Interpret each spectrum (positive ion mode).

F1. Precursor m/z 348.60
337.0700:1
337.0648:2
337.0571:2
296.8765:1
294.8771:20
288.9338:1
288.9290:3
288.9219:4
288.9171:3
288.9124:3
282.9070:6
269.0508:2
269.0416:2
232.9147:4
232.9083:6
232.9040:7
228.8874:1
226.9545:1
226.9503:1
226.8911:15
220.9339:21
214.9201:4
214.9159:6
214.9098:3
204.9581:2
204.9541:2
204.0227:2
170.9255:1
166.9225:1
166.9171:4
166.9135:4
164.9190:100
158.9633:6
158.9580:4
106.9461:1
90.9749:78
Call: Reads as inorganic or metal-containing ion. Confidence 0.80. RT 97 s.

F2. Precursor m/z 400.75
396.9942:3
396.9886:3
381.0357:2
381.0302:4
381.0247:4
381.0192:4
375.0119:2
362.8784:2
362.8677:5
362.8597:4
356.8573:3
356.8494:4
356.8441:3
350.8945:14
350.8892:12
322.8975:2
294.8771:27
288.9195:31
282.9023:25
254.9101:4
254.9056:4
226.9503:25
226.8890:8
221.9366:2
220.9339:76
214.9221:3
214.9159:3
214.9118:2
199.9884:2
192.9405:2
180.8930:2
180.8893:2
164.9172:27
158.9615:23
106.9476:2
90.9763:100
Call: Reads as inorganic or metal-containing ion. Confidence 0.80. RT 97 s.

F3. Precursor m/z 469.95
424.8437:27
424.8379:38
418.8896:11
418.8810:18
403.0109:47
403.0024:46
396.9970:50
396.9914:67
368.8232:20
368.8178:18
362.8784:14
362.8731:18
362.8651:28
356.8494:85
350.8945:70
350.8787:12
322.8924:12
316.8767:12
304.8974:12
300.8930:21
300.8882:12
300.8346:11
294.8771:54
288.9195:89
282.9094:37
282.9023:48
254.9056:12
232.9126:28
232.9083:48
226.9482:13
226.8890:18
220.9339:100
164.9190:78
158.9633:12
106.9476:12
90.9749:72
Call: Reads as inorganic or metal-containing ion. Confidence 0.80. RT 97 s.

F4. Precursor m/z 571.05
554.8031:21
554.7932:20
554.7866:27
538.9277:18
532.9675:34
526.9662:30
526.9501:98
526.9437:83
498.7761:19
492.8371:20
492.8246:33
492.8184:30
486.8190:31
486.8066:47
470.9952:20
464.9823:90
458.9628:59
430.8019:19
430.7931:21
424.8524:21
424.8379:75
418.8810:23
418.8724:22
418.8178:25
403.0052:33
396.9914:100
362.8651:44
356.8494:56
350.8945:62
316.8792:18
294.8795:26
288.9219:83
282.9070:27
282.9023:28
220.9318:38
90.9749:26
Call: Reads as inorganic or metal-containing ion. A better scan would help confirm this. Confidence 0.78. RT 97 s.

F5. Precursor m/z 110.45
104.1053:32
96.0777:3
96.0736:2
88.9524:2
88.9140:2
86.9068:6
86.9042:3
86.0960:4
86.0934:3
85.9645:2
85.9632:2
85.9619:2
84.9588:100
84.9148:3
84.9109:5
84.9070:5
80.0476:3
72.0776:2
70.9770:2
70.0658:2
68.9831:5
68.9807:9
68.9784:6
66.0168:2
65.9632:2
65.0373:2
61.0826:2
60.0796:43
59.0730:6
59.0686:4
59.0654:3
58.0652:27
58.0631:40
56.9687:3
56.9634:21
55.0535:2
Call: Reads as inorganic or metal-containing ion. A better scan would help confirm this. Confidence 0.78. RT 97 s.

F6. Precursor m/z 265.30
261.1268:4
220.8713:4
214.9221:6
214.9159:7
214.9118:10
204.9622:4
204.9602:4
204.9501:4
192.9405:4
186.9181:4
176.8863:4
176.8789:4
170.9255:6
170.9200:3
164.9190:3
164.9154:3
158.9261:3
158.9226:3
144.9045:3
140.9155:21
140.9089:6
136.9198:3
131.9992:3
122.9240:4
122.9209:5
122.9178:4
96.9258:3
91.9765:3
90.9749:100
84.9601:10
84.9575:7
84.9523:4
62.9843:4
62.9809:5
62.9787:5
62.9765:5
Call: Reads as inorganic or metal-containing ion. Confidence 0.80. RT 97 s.

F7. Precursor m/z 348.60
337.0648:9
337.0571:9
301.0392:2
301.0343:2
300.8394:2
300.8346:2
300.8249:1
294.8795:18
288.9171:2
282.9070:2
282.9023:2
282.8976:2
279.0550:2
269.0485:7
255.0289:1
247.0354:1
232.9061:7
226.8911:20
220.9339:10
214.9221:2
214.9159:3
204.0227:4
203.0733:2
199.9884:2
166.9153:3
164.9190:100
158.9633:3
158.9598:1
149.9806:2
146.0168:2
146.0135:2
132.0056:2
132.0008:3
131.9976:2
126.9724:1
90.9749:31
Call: Reads as inorganic or metal-containing ion. Confidence 0.80. RT 97 s.

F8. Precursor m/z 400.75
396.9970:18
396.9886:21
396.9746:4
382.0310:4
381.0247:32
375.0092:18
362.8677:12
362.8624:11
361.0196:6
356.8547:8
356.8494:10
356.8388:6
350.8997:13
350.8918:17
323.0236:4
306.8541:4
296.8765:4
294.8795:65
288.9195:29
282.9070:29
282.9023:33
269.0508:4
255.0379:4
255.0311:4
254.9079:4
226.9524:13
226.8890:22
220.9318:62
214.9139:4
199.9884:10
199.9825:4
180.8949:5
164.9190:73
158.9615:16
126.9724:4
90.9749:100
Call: Reads as inorganic or metal-containing ion. Confidence 0.80. RT 97 s.

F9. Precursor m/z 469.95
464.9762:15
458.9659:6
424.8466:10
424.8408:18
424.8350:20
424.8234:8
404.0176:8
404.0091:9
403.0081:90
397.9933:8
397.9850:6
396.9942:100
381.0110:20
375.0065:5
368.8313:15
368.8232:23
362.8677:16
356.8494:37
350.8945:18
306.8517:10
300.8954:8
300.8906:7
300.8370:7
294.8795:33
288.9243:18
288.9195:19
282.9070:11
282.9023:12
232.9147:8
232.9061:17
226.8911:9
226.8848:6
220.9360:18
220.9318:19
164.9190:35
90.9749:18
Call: Reads as inorganic or metal-containing ion. A better scan would help confirm this. Confidence 0.78. RT 97 s.

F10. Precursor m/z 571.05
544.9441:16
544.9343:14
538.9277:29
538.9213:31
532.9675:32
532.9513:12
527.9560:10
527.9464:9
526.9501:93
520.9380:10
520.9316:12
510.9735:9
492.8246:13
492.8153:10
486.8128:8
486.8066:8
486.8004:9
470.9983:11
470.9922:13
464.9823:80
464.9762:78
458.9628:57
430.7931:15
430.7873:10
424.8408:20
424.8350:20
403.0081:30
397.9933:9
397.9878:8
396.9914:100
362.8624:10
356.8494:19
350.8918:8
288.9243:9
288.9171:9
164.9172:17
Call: Reads as inorganic or metal-containing ion. Confidence 0.80. RT 98 s.

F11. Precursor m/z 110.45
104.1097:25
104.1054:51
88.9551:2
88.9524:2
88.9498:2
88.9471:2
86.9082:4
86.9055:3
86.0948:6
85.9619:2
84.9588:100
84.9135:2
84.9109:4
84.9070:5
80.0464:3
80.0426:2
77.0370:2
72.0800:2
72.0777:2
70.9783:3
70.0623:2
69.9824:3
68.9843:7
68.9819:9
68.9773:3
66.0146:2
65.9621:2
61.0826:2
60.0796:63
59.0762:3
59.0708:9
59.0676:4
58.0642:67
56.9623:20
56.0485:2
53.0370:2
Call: Reads as inorganic or metal-containing ion. A better scan would help confirm this. Confidence 0.78. RT 98 s.

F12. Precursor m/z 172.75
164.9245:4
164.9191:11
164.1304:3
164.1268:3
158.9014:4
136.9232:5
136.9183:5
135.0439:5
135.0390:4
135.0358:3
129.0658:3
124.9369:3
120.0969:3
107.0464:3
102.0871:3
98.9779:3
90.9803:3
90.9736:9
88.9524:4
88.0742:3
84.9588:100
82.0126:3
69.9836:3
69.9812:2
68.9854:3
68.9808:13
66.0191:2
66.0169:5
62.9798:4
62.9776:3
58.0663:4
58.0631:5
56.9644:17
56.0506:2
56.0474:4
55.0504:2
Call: Reads as inorganic or metal-containing ion. A better scan would help confirm this. Confidence 0.78. RT 98 s.

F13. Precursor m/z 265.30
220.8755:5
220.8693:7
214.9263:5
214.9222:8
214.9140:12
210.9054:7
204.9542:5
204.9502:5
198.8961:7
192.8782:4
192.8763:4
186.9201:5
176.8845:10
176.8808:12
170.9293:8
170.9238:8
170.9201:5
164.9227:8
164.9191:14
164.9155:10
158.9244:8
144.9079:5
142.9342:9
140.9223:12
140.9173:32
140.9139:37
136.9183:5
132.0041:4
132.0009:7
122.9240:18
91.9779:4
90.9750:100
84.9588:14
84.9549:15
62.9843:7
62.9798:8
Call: Reads as inorganic or metal-containing ion. Confidence 0.80. RT 98 s.

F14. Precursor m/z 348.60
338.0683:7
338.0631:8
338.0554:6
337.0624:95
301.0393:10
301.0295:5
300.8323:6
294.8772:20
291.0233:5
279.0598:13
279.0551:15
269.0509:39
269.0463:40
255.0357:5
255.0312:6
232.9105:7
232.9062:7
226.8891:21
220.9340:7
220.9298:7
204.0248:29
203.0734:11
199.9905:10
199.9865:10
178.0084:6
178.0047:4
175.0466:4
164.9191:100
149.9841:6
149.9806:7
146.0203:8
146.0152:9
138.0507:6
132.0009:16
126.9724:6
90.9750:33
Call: Reads as inorganic or metal-containing ion. A better scan would help confirm this. Confidence 0.78. RT 98 s.

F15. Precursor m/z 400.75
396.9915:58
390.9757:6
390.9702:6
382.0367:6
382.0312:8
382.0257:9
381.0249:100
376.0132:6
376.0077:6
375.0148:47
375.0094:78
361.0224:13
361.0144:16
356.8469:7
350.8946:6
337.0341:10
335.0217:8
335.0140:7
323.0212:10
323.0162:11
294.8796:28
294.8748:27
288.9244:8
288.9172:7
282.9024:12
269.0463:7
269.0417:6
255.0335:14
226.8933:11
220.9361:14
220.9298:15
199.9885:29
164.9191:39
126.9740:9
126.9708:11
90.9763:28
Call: Reads as inorganic or metal-containing ion. A better scan would help confirm this. Confidence 0.78. RT 98 s.

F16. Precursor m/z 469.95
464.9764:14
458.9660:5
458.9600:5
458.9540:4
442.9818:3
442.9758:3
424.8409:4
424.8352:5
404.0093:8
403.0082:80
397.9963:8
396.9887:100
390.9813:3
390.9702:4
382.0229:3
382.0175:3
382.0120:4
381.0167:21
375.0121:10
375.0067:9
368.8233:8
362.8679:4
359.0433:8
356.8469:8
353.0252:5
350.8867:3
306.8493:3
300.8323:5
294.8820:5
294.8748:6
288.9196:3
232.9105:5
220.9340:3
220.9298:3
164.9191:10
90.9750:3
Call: Reads as inorganic or metal-containing ion. A better scan would help confirm this. Confidence 0.78. RT 98 s.

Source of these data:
Study organism: Water
Preparation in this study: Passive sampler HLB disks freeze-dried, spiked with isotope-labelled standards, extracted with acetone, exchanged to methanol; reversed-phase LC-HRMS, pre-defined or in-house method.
Material: river water passive sampler extract
Method: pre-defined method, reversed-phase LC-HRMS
